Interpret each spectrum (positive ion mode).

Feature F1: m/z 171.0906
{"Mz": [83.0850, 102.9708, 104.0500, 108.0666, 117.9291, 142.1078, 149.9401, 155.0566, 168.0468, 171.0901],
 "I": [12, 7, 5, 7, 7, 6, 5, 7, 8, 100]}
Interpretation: Best ion formula, uncertain: C11H11N2+. May be an in-source fragment. Elutes at 3.2 min.

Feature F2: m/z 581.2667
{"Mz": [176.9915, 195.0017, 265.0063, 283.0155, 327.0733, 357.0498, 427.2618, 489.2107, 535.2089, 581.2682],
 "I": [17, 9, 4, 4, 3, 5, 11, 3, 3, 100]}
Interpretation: Tentatively the lipid LPI 15:0 (C24H47O12P, [M+Na]+). A better scan would help confirm this. (p = 0.65). Elutes at 4.1 min.

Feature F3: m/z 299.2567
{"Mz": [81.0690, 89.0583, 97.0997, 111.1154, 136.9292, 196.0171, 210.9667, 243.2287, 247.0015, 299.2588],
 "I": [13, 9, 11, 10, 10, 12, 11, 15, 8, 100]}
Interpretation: Best ion formula, uncertain: C18H35O3+. May be an in-source fragment. Elutes at 4.2 min.

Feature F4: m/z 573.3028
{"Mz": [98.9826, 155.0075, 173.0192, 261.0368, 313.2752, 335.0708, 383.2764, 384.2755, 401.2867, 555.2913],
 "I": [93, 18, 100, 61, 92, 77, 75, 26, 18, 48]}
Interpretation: Assigned ions: 383.2764 C22H39O5+, 335.0708 C9H20O11P+, 313.2752 C19H37O3+, 173.0192 C3H10O6P+. Tentatively the lipid LPI 16:0 (C25H49O12P, [M+H]+). (p = 0.65). Elutes at 4.5 min.

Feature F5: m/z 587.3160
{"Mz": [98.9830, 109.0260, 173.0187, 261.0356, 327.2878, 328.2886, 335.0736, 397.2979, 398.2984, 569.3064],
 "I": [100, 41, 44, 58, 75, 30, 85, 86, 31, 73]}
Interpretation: Probably LPI 17:0, C26H51O12P, as [M+H]+. (p = 0.74). Elutes at 4.8 min.

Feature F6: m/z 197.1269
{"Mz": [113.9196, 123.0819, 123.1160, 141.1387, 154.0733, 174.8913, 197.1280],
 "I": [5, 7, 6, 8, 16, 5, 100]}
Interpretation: C10H17N2O2+; most likely C10H16N2O2 as [M+H]+. No structure assigned. A better scan would help confirm this. (p = 0.79). Elutes at 7.5 min.

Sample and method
Organism listed for the study: Homo sapiens
Mass spectrometer: maXis
Preparation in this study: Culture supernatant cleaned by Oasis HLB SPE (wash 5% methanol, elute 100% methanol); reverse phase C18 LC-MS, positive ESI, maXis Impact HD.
Sample metadata: method: C18 reverse phase, positive ESI, maXis Impact HD; medium: reinforced clostridial medium; material: culture supernatant; extract: SPE, 100% methanol elution; setting: anaerobic; strain: Propionibacterium acnes HL082PA2
Title: HMP cultures full set
Keywords: bacteria, cultures, gut
Repository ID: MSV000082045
